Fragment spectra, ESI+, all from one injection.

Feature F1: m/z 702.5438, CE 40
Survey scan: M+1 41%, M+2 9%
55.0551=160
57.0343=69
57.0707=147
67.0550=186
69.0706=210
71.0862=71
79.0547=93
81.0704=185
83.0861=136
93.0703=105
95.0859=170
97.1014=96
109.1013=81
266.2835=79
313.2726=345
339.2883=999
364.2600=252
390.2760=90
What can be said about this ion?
The ion is C39H77NO7P+. Class: Glycerophospholipids. Elutes at 11.1 min.
Peaks:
  390.2760: C20H41NO4P+
  364.2600: C22H36O4+•
  266.2835: C18H36N+
  109.1013: C8H13+
  97.1014: C7H13+
  95.0859: C7H11+
  93.0703: C7H9+
  83.0861: C6H11+
  81.0704: C6H9+
  79.0547: C6H7+
  71.0862: C5H11+
  69.0706: C5H9+
  67.0550: C5H7+
  57.0707: C4H9+
  57.0343: C3H5O+
  55.0551: C4H7+

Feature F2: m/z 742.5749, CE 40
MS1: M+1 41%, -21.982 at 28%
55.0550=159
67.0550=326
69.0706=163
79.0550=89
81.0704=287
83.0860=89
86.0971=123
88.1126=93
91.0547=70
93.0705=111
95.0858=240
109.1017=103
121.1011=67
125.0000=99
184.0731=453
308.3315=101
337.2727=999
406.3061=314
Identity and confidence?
The ion is C42H81NO7P+. Class: Glycerophospholipids. Elutes at 13.2 min.
Peaks:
  308.3315: C21H42N+
  184.0731: C5H15NO4P+
  125.0000: C2H6O4P+
  121.1011: C9H13+
  109.1017: C8H13+
  95.0858: C7H11+
  93.0705: C7H9+
  91.0547: C7H7+
  88.1126: C5H14N+
  86.0971: C5H12N+
  83.0860: C6H11+
  81.0704: C6H9+
  79.0550: C6H7+
  69.0706: C5H9+
  67.0550: C5H7+
  55.0550: C4H7+

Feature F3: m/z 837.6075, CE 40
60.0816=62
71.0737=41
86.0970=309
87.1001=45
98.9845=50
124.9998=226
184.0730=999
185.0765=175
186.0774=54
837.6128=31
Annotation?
Best ion formula, uncertain: C47H86N2O8P+. This ion alone may not settle the call. The spectrum may be mixed. Elutes at 9.0 min.
Peaks:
  837.6128: C47H86N2O8P+ precursor
  184.0730: C5H15NO4P+
  124.9998: C2H6O4P+
  98.9845: H4O4P+
  86.0970: C5H12N+
  60.0816: C3H10N+

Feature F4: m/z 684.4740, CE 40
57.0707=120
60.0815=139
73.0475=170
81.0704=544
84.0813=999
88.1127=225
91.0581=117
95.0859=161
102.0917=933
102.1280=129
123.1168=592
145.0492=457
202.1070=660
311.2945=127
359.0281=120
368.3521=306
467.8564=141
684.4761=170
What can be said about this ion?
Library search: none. Formula: undetermined. Fragments with one fitting formula: 123.1168 C9H15+, 102.1280 C6H16N+, 95.0859 C7H11+, 88.1127 C5H14N+, 84.0813 C5H10N+, 81.0704 C6H9+, 60.0815 C3H10N+, 57.0707 C4H9+. Often a marker: 84.0813 (lysine or pipecolate immonium); isomers are possible. The spectrum may be mixed. Elutes at 13.3 min.

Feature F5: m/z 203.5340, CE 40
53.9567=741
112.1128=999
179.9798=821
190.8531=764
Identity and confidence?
Likely inorganic or metal-containing ion. The spectrum may be mixed. Elutes at 9.2 min.

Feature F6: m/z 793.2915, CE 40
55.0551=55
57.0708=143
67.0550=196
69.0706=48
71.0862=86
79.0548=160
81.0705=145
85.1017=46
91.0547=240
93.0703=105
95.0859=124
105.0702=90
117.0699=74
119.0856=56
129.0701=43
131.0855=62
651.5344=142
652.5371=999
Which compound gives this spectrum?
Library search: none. Formula: undetermined. Fragments with one fitting formula: 131.0855 C10H11+, 119.0856 C9H11+, 117.0699 C9H9+, 105.0702 C8H9+, 95.0859 C7H11+, 93.0703 C7H9+, 91.0547 C7H7+, 81.0705 C6H9+, 79.0548 C6H7+, 71.0862 C5H11+, 67.0550 C5H7+, 57.0708 C4H9+, 55.0551 C4H7+. Often a marker: 91.0547 (benzyl or tropylium); isomers are possible. The spectrum may be mixed. Elutes at 9.2 min.

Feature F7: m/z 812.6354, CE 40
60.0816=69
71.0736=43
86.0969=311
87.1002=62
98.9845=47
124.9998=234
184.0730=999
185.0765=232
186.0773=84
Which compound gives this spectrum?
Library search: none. Formula: undetermined. Fragments with one fitting formula: 86.0969 C5H12N+, 60.0816 C3H10N+. The spectrum may be mixed. Elutes at 9.1 min.

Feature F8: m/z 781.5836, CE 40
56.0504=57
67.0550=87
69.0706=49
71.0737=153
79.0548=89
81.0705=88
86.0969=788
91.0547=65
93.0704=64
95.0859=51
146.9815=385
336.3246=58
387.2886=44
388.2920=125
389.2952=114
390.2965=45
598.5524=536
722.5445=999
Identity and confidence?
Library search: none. Formula: undetermined. Fragments with one fitting formula: 95.0859 C7H11+, 93.0704 C7H9+, 91.0547 C7H7+, 86.0969 C5H12N+, 81.0705 C6H9+, 79.0548 C6H7+, 67.0550 C5H7+, 56.0504 C3H6N+. The spectrum may be mixed. Elutes at 11.3 min.

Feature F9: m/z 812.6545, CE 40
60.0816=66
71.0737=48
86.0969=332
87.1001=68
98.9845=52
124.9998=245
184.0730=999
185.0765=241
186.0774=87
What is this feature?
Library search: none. Formula: undetermined. Fragments with one fitting formula: 86.0969 C5H12N+, 60.0816 C3H10N+. The spectrum may be mixed. Elutes at 9.1 min.

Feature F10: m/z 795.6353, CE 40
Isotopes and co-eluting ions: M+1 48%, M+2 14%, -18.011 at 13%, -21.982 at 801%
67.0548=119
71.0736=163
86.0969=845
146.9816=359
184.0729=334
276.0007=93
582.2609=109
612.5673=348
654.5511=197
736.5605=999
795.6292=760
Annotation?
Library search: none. Formula: undetermined. Fragments with one fitting formula: 86.0969 C5H12N+, 67.0548 C5H7+. Elutes at 12.5 min.

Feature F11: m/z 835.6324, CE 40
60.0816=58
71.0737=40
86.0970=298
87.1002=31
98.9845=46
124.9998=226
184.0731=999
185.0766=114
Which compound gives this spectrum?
Best ion formula, uncertain: C48H88N2O7P+. This ion alone may not settle the call. The spectrum may be mixed. Elutes at 7.7 min.
Peaks:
  184.0731: C5H15NO4P+
  124.9998: C2H6O4P+
  98.9845: H4O4P+
  86.0970: C5H12N+
  60.0816: C3H10N+

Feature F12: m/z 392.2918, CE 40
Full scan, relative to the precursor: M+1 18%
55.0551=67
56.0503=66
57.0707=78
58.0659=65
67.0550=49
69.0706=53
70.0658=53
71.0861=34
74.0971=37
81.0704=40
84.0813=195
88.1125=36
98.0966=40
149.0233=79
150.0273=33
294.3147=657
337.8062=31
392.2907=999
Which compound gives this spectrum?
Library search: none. Formula: undetermined. Fragments with one fitting formula: 98.0966 C6H12N+, 88.1125 C5H14N+, 84.0813 C5H10N+, 81.0704 C6H9+, 74.0971 C4H12N+, 71.0861 C5H11+, 70.0658 C4H8N+, 69.0706 C5H9+, 67.0550 C5H7+, 58.0659 C3H8N+, 57.0707 C4H9+, 56.0503 C3H6N+, 55.0551 C4H7+. Often a marker: 84.0813 (lysine or pipecolate immonium); isomers are possible. Elutes at 10.3 min.

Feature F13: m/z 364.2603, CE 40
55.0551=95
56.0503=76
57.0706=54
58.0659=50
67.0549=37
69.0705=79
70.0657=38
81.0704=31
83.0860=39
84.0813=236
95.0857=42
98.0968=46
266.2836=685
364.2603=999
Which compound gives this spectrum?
The ion is C18H39NO4P+. Class: Organic phosphoric acids and derivatives. Elutes at 7.7 min.
Peaks:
  364.2603: C18H39NO4P+ precursor
  266.2836: C18H36N+ loss of H3PO4
  98.0968: C6H12N+
  95.0857: C7H11+
  84.0813: C5H10N+
  83.0860: C6H11+
  81.0704: C6H9+
  70.0657: C4H8N+
  69.0705: C5H9+
  67.0549: C5H7+
  58.0659: C3H8N+
  57.0706: C4H9+
  56.0503: C3H6N+
  55.0551: C4H7+

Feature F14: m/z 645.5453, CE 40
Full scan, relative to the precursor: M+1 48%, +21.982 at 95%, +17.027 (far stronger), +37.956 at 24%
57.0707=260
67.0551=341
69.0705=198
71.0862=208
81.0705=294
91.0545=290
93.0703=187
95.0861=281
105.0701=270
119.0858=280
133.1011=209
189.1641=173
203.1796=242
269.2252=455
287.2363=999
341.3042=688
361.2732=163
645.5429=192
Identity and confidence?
Best ion formula, uncertain: C41H73O5+. Elutes at 13.5 min.
Peaks:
  645.5429: C41H73O5+ precursor
  361.2732: C23H37O3+
  341.3042: C21H41O3+
  287.2363: C20H31O+
  203.1796: C15H23+
  189.1641: C14H21+
  133.1011: C10H13+
  119.0858: C9H11+
  105.0701: C8H9+
  95.0861: C7H11+
  93.0703: C7H9+
  91.0545: C7H7+
  81.0705: C6H9+
  71.0862: C5H11+
  69.0705: C5H9+
  67.0551: C5H7+
  57.0707: C4H9+

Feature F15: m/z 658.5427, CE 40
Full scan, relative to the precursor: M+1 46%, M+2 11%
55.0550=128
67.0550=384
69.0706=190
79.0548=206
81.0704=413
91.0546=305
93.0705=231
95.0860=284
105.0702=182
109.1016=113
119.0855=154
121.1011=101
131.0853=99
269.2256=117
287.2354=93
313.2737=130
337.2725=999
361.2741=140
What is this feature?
The ion is C41H72NO5+. Class: Glycerolipids. Elutes at 9.3 min.
Peaks:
  361.2741: C23H37O3+
  313.2737: C19H37O3+
  269.2256: C20H29+
  131.0853: C10H11+
  121.1011: C9H13+
  119.0855: C9H11+
  109.1016: C8H13+
  105.0702: C8H9+
  95.0860: C7H11+
  93.0705: C7H9+
  91.0546: C7H7+
  81.0704: C6H9+
  79.0548: C6H7+
  69.0706: C5H9+
  67.0550: C5H7+
  55.0550: C4H7+

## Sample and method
Source: Mus musculus
MS platform: Thermo Q Exactive Plus Orbitrap
Treatment: sham surgery (control)
Time: 3 days post-surgery
Genotype: Fgf21 floxed control (wild type)
Method: positive ion mode, reversed phase C18
Material: heart
Sample: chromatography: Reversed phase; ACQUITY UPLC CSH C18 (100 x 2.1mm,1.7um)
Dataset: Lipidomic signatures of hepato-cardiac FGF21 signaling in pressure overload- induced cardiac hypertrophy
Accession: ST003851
